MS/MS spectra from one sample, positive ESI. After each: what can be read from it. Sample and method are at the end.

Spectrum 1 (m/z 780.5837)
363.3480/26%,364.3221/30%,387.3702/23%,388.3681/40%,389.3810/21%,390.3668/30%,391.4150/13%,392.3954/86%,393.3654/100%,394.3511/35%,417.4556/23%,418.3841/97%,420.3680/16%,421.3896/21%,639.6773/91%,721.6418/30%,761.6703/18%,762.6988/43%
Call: Ion formula probably C45H83NO7P+. This scan alone may not settle the call. RT 3563 s.

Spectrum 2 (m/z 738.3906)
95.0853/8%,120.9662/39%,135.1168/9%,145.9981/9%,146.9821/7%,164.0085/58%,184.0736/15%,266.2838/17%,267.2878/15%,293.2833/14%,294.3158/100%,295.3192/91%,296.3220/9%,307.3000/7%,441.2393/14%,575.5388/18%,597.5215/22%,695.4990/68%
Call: By mass alone: 135.1168 C10H15+, 95.0853 C7H11+. RT 3566 s.

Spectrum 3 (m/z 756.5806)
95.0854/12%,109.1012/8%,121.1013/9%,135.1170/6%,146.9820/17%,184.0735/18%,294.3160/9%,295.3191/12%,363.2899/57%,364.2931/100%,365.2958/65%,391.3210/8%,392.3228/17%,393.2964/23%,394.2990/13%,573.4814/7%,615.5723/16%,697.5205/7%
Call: By mass alone: 135.1170 C10H15+, 121.1013 C9H13+, 109.1012 C8H13+, 95.0854 C7H11+. RT 3573 s.

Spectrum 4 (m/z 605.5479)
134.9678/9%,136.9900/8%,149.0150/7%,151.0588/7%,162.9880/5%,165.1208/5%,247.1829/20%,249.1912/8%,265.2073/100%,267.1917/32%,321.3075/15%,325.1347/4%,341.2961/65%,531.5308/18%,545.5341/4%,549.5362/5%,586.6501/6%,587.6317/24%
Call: Composition C39H73O4+; not identified further. This scan alone may not settle the call. Much of the strong signal is not assigned to this ion. RT 3576 s.

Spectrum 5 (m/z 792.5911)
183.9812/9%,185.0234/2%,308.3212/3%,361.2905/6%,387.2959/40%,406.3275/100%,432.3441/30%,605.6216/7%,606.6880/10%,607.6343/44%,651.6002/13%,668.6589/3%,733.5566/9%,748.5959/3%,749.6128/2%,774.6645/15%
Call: Ion formula probably C46H83NO7P+. This scan alone may not settle the call. RT 3592 s.

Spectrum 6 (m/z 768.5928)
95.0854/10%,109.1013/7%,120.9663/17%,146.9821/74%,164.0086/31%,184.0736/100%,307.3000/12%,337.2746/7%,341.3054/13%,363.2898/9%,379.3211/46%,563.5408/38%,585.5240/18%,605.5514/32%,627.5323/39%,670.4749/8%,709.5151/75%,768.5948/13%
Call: By mass alone: 109.1013 C8H13+, 95.0854 C7H11+. RT 3596 s.

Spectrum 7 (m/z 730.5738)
266.3292/4%,339.3633/8% (C23H47O+),364.3354/100%,364.9479/3%,367.3634/39%,392.3643/31%,418.3751/7%,589.6226/2%,712.6592/18%
Call: Composition C41H81NO7P+; not identified further. This scan alone may not settle the call. RT 3605 s.

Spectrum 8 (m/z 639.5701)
215.1501/3%,229.1392/3%,283.3134/6%,284.2913/4%,289.3261/5%,295.2155/4%,305.2462/9% (C20H33O2+),307.2633/100% (C20H35O2+),311.3711/6%,312.2890/4%,313.2683/9%,315.2319/3%,333.3519/3%,565.7411/3%,581.5726/5%,603.5547/3%,621.5538/46%,622.3558/6%
Call: Ion formula probably C43H75O3+. RT 3609 s.

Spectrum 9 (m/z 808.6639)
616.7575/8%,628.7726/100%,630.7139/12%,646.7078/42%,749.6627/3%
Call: Composition C48H90NO8+; not identified further. This scan alone may not settle the call. Much of the strong signal is not assigned to this ion. RT 3620 s.

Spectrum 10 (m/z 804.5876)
184.0386/11% (C11H6NO2+),185.0493/2%,385.3366/34%,420.3875/100%,605.6738/28%,619.7023/3%,663.6889/6%,760.6701/5%,761.6826/15%,786.7132/11%
Call: Composition C47H83NO7P+; not identified further. This scan alone may not settle the call. RT 3638 s.

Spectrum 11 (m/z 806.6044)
361.3060/18%,392.3169/5% (C24H42NO3+),415.3679/3%,420.3508/3%,446.3619/100% (C28H48NO3+),665.6457/24%,788.6755/10%
Call: Tentatively the lipid PE 42:4 (C47H86NO8P, [M+H-H2O]+). RT 3656 s.

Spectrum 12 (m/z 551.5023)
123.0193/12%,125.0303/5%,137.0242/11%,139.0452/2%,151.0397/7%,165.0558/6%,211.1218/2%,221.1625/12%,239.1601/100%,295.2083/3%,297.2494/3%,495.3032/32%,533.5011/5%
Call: Ion formula probably C35H67O4+. This scan alone may not settle the call. Much of the strong signal is not assigned to this ion. RT 3657 s.

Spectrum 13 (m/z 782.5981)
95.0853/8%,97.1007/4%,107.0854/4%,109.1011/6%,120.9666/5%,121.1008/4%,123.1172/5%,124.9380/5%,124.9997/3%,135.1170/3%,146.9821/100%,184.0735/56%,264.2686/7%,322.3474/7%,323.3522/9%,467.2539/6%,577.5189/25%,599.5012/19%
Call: By mass alone: 109.1011 C8H13+, 95.0853 C7H11+. RT 3657 s.

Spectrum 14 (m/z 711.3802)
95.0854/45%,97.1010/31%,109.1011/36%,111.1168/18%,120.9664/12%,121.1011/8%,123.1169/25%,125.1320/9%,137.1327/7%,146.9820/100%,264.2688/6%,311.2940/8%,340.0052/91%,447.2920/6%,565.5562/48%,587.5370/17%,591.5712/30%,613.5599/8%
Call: By mass alone: 137.1327 C10H17+, 125.1320 C9H17+, 123.1169 C9H15+, 121.1011 C9H13+, 111.1168 C8H15+, 109.1011 C8H13+, 97.1010 C7H13+, 95.0854 C7H11+. RT 3658 s.

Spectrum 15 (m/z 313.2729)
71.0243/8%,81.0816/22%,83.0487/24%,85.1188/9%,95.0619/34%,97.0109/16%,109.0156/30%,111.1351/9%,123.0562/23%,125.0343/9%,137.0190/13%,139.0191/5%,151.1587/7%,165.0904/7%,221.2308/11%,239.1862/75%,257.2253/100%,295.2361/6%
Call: Ion formula probably C19H37O3+. Much of the strong signal is not assigned to this ion. RT 3662 s.

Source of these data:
Organism or sample type: Homo sapiens
Instrument: LTQ Orbitrap Velos
Method: lipidomics, positive mode
Material: Calu-3 2B4 cells
Treatment: mock infection
Time: 0 hours
Data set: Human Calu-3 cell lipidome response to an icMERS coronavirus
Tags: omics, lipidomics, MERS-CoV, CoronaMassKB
